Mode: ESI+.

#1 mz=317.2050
{123.1105, 125}
{125.0898, 61}
{145.0978, 67} = C6H13N2O2+
{160.1151, 66}
{175.1133, 94} = C12H15O+
{181.0946, 63}
{187.0759, 85}
{201.1635, 69}
{209.1136, 86} = C7H17N2O5+
{253.1927, 271} = C14H25N2O2+
{254.1994, 81}
{255.2056, 125} = C14H27N2O2+
{271.2016, 243} = C14H27N2O3+
{272.2048, 63}
{299.1986, 428} = C15H27N2O4+
{300.2014, 135}
{301.2153, 143}
{317.2086, 1000} = C15H29N2O5+ precursor
Result: Best ion formula, uncertain: C15H29N2O5+. This spectrum alone may not be enough to confirm it. Confidence 0.74. Retention time: 4.5 min.

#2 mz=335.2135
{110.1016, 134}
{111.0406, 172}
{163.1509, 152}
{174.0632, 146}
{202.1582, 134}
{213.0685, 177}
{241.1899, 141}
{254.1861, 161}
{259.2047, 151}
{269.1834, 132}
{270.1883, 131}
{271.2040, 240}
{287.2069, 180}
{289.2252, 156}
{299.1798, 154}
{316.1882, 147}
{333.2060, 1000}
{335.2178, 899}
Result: Best ion formula, uncertain: C20H29O4+. What was isolated is the M+2 isotope of that ion. Retention time: 4.6 min.

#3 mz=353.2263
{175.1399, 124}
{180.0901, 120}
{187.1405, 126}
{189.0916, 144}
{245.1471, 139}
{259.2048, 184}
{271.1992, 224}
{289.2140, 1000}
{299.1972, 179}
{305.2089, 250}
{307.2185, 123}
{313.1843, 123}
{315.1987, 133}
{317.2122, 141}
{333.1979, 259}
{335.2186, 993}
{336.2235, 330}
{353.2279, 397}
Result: Best ion formula, uncertain: C20H31O5+. What was isolated is the M+2 isotope of that ion. Retention time: 4.4 min.

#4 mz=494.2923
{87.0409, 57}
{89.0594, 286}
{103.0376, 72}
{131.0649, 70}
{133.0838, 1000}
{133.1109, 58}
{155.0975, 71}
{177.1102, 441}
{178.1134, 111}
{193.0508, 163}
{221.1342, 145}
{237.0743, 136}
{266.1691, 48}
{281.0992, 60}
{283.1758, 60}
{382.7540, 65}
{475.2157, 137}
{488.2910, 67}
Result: Fragments with one fitting formula: 103.0376 C4H7O3+, 89.0594 C4H9O2+. Retention time: 3.4 min.

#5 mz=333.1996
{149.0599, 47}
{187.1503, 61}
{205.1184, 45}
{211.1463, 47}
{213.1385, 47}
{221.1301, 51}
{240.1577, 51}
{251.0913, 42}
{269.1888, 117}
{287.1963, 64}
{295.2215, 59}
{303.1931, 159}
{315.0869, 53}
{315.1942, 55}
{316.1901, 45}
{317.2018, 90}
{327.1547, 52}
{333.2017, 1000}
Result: Best ion formula, uncertain: C20H27O4+. What was isolated is the M+2 isotope of that ion. Retention time: 4.4 min.

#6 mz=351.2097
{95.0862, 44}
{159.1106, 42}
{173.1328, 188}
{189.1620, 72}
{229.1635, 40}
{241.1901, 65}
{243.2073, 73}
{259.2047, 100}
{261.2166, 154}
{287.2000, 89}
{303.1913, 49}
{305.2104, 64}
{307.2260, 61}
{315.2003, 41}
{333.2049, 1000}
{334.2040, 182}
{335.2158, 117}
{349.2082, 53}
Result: Best ion formula, uncertain: C20H29O5+. What was isolated is the M+2 isotope of that ion. Retention time: 4.6 min.

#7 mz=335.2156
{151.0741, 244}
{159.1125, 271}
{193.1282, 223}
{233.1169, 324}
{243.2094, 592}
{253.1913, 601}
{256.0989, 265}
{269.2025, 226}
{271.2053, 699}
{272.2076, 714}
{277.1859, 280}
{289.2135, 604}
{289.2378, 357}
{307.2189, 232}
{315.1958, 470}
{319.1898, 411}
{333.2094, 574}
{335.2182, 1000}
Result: Neutral losses: CO to 307.2189. Retention time: 4.5 min.

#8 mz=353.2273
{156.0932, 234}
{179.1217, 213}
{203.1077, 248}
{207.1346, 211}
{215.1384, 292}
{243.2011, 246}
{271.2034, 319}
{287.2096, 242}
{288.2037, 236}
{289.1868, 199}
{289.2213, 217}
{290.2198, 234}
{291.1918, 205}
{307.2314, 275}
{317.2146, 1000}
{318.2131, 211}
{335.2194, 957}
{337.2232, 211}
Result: Best ion formula, uncertain: C20H33O5+. A better scan would help confirm this. Much of the strong signal is not assigned to this ion. Retention time: 4.5 min.

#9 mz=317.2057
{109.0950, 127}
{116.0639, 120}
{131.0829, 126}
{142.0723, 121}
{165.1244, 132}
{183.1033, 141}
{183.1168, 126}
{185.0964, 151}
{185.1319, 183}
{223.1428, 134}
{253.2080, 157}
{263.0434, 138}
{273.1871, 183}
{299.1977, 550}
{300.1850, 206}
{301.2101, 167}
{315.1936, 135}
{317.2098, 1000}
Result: Neutral losses: H2O to 299.1977. Retention time: 4.4 min.

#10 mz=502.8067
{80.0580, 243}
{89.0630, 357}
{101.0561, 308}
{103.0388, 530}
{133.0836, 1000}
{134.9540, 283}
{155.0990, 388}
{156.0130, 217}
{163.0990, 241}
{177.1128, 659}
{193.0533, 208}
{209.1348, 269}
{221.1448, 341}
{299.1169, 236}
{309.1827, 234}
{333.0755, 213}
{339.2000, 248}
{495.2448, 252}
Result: Unassigned. Retention time: 3.5 min.

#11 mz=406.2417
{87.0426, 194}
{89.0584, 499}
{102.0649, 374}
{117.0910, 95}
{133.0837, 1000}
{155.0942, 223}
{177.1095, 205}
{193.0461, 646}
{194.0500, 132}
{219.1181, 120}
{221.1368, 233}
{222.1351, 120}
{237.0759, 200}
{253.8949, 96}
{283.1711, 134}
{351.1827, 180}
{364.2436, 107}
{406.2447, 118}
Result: Fragments with one fitting formula: 89.0584 C4H9O2+, 87.0426 C4H7O2+. Retention time: 3.3 min.

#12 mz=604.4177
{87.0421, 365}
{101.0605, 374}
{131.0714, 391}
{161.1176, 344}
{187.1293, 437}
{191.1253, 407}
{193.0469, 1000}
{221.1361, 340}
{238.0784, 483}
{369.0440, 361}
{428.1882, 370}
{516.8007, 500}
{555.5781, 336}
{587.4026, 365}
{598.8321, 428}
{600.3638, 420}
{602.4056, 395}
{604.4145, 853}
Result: Fragments with one fitting formula: 87.0421 C4H7O2+. Retention time: 4.0 min.

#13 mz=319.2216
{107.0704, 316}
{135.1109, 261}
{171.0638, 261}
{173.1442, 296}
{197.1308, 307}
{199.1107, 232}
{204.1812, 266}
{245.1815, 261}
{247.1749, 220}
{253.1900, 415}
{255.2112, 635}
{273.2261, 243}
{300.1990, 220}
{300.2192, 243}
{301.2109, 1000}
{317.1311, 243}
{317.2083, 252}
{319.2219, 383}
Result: Best ion formula, uncertain: C20H29O3+. What was isolated is the M+2 isotope of that ion. Retention time: 4.5 min.

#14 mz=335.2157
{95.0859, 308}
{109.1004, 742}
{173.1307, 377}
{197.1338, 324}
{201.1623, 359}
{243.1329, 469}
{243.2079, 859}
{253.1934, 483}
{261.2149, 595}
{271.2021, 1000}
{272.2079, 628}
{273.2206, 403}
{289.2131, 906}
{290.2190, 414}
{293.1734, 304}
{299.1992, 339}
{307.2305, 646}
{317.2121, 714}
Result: Neutral losses: CH2O2 + H2O to 271.2021, C2H2O3 to 261.2149. Candidate ion formulas, none certain: C15H31N2O6+ 0.27. Retention time: 4.5 min.

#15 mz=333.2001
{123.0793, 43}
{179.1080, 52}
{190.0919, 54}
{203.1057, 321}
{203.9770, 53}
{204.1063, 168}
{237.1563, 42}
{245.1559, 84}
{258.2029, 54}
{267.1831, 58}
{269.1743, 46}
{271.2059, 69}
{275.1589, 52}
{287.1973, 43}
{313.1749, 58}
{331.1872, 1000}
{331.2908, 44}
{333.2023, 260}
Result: Best ion formula, uncertain: C20H27O4+. What was isolated is the M+2 isotope of that ion. Confidence 0.59. Retention time: 4.3 min.

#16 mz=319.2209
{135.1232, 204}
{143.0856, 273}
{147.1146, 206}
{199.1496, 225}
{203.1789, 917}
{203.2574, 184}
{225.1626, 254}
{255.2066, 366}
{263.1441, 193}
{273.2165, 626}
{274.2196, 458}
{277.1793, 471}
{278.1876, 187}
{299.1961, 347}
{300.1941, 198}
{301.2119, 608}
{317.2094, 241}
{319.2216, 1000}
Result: Neutral losses: H2O to 301.2119, CH2O2 to 273.2165, CH2O2 + H2O to 255.2066. Retention time: 4.3 min.

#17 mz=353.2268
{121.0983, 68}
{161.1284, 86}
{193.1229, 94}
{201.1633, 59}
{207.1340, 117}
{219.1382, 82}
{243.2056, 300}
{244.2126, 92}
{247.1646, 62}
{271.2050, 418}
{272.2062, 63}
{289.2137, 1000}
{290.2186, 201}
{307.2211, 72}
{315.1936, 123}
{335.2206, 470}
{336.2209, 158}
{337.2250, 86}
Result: Best ion formula, uncertain: C20H31O5+. What was isolated is the M+2 isotope of that ion. Confidence 0.61. Retention time: 4.5 min.

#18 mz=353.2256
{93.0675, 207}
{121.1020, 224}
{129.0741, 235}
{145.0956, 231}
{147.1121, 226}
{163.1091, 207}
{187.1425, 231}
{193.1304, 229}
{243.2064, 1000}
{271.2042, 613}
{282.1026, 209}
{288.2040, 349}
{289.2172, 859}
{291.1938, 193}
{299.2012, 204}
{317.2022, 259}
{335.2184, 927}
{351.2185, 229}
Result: Best ion formula, uncertain: C20H31O5+. What was isolated is the M+2 isotope of that ion. Retention time: 4.6 min.

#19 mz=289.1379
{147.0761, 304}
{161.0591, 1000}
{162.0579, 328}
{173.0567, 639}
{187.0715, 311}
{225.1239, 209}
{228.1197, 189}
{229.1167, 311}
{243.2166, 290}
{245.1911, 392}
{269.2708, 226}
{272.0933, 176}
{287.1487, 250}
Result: Neutral losses: C2H4O2 to 229.1167, CH2O2 + H2O to 225.1239. Retention time: 4.1 min.

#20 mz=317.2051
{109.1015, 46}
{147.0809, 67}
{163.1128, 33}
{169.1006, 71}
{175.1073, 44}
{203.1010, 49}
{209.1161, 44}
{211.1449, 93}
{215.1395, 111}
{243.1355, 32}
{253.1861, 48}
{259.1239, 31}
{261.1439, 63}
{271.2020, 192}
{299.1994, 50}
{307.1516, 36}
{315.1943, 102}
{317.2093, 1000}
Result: Neutral losses: CH2O2 to 271.2020, C4H8 to 261.1439. Candidate ion formulas, none certain: C15H29N2O5+ 0.68; C18H30NaO3+ 0.09. The first would be C15H28N2O5 as [M+H]+. Assuming C15H29N2O5+: fragment formulas: 299.1994 C15H27N2O4+, 271.2020 C14H27N2O3+, 261.1439 C11H21N2O5+, 243.1355 C11H19N2O4+, 215.1395 C10H19N2O3+, 211.1449 C11H19N2O2+, 209.1161 C12H17O3+, 203.1010 C8H15N2O4+, 175.1073 C7H15N2O3+, 169.1006 C13H13+, 163.1128 C11H15O+, 147.0809 C10H11O+, 109.1015 C8H13+. Retention time: 4.6 min.

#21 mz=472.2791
{87.0420, 161} = C4H7O2+
{89.0507, 156}
{103.0274, 180}
{117.0865, 158}
{133.0842, 777} = C6H13O3+
{140.0648, 144}
{155.0954, 258}
{161.0874, 146}
{177.1125, 1000} = C8H17O4+
{193.0497, 244} = C10H9O4+
{205.1410, 268} = C10H21O4+
{221.1393, 930} = C10H21O5+
{237.0768, 222} = C12H13O5+
{249.1439, 172}
{265.1541, 385}
{327.2031, 287} = C14H31O8+
{341.1874, 189}
{373.7025, 180}
Result: Best ion formula, uncertain: C20H42NO11+. A better scan would help confirm this. Confidence 0.75. Retention time: 3.4 min.

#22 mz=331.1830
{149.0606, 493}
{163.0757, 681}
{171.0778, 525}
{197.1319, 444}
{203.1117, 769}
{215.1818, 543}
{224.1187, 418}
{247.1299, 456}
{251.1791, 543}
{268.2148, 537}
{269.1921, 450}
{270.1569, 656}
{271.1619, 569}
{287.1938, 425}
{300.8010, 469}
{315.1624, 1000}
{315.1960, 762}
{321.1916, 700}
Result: Neutral losses: CO2 to 287.1938, C2H4O2 to 271.1619. Retention time: 4.4 min.

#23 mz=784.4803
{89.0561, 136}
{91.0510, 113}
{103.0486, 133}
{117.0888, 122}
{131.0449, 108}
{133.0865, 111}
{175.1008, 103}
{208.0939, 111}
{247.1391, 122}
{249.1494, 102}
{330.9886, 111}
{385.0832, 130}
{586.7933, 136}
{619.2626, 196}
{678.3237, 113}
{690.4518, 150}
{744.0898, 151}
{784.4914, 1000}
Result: Best ion formula, uncertain: C34H74NO18+. A better scan would help confirm this. Retention time: 3.2 min.

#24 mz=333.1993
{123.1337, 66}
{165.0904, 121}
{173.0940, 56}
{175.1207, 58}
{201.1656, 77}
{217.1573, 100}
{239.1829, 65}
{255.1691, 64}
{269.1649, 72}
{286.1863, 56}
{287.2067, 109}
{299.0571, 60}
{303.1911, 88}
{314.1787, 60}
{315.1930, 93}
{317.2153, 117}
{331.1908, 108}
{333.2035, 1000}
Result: Neutral losses: CH2O to 303.1911. Retention time: 4.4 min.

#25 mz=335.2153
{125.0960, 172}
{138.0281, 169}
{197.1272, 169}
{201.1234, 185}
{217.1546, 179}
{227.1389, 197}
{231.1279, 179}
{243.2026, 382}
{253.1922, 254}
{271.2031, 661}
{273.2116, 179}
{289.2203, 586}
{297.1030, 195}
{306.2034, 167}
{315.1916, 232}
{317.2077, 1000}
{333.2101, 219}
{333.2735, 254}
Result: Best ion formula, uncertain: C20H29O4+. What was isolated is the M+2 isotope of that ion. Retention time: 4.6 min.

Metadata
Source: Homo sapiens
MS platform: maXis
Preparation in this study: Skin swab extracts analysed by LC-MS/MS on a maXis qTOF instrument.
Material: skin swab extract
Data set: skin swabs
Keywords: skin swabs, lesions
